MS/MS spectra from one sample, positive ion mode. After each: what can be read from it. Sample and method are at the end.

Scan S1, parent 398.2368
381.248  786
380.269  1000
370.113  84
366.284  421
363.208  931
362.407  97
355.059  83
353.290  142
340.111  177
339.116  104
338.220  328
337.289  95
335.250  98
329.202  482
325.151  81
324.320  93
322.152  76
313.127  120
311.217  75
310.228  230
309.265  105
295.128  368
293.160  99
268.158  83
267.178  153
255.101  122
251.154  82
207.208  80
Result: Best ion formula, uncertain: C17H36NO9+. Another ion of the same compound would help confirm this. Some main peaks are unassigned, so the spectrum may be mixed. Observed at 4.3 min.

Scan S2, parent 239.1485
239.148  61 C10H23O6+ (precursor)
222.185  68
222.148  92
221.164  80
207.074  129
206.103  41
181.085  51
166.123  112
166.086  714
163.073  145
151.073  118
140.143  137
133.086  373 C6H13O3+
123.117  1000 C9H15+
Result: Likely pentaethylene glycol, OCCOCCOCCOCCOCCO (C10H22O6, [M+H]+). Class: Organooxygen compounds. Confidence 0.75. Observed at 3.8 min.
Chance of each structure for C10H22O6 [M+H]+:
- pentaethylene glycol, OCCOCCOCCOCCOCCO: 75%
- none of these: 25%

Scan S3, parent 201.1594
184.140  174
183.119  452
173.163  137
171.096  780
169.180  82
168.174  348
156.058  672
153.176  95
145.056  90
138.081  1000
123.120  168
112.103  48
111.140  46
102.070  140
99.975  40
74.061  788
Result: Best ion formula, uncertain: C10H21N2O2+. A better scan would help confirm this. Some main peaks are unassigned, so the spectrum may be mixed. Observed at 3.7 min.

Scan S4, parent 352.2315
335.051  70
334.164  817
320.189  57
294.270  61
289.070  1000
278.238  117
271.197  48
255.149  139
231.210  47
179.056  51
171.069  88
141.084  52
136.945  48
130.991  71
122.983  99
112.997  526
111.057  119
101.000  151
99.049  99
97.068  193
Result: The ion is C16H34NO7+. A better scan would help confirm this. Some main peaks are unassigned, so the spectrum may be mixed. Observed at 4.3 min.

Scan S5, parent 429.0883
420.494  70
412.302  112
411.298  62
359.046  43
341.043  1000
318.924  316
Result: Likely siloxane background ion. A better scan would help confirm this. Confidence 0.93. Observed at 3.7 min.

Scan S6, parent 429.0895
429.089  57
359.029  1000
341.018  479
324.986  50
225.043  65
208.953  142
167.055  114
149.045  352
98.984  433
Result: Likely siloxane background ion. Confidence 0.95. Observed at 2.4 min.

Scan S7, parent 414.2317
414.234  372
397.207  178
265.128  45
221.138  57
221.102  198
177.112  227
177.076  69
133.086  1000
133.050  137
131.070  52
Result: Precursor loses NH3 to 397.207. Tentative formulas, best first: C17H36NO10+ (98% of fragment height). If right, neutral C17H32O10, [M+NH4]+. Under C17H36NO10+: main product ions: 397.207 C17H33O10+, 265.128 C11H21O7+, 221.138 C10H21O5+, 221.102 C9H17O6+, 177.112 C8H17O4+, 177.076 C7H13O5+, 133.086 C6H13O3+, 133.050 C5H9O4+, 131.070 C6H11O3+. Observed at 4.2 min.

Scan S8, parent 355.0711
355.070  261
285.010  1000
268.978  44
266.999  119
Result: Likely siloxane background ion. Confidence 0.95. Observed at 1.2 min.

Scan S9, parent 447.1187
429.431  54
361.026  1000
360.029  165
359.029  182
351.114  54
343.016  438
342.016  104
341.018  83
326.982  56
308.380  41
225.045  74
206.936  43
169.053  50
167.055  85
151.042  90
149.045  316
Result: Not annotated. Observed at 2.5 min.

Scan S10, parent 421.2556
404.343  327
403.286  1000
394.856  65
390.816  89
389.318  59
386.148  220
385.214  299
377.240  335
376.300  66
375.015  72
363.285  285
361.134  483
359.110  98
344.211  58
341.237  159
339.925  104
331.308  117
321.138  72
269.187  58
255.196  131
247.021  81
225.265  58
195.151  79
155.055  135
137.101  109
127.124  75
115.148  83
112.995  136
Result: By mass alone: 127.124 C7H15N2+, 115.148 C8H19+. Observed at 0.6 min.

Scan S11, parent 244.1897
227.186  49
227.126  98
226.214  45
226.180  1000 C13H24NO2+ (loss of H2O)
216.064  67
209.116  103
208.169  171 C13H22NO+ (loss of 2 H2O)
198.055  75
180.174  42 C12H22N+ (loss of CH2O2 + H2O)
163.148  71 C12H19+ (loss of CH7NO3)
130.086  99 C6H12NO2+
115.039  149 C5H7O3+
106.900  50
Result: Tentatively N-Undecanoylglycine, CCCCCCCCCCC(=O)NCC(=O)O or a related isomer (C13H25NO3, [M+H]+). Confidence 0.52. Observed at 4.1 min.
Chance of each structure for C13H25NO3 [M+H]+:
- N-Undecanoylglycine, CCCCCCCCCCC(=O)NCC(=O)O: 52%
- none of these: 48%

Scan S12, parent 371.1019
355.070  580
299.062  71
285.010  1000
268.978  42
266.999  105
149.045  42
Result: Likely siloxane background ion. A better scan would help confirm this. Confidence 0.93. Observed at 2.2 min.

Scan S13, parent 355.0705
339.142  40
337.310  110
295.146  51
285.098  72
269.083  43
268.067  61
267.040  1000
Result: Likely siloxane background ion. A better scan would help confirm this. Confidence 0.93. Observed at 2.2 min.

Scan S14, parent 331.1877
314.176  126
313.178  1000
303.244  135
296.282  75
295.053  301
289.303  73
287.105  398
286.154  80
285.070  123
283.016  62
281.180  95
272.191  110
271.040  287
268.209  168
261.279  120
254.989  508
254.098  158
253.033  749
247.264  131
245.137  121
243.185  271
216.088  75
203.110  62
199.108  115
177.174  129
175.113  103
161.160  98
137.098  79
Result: Best ion formula, uncertain: C18H28NaO4+. Some main peaks are unassigned, so the spectrum may be mixed. Observed at 1.0 min.

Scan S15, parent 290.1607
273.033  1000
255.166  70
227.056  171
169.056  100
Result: The ion is C13H24NO6+. A better scan would help confirm this. Some main peaks are unassigned, so the spectrum may be mixed. Observed at 0.9 min.

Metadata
Source: Homo sapiens
Instrument: LTQ Orbitrap Velos
Treatment: mock infection (control)
Time: 12 h
Material: primary lung fibroblasts
Method: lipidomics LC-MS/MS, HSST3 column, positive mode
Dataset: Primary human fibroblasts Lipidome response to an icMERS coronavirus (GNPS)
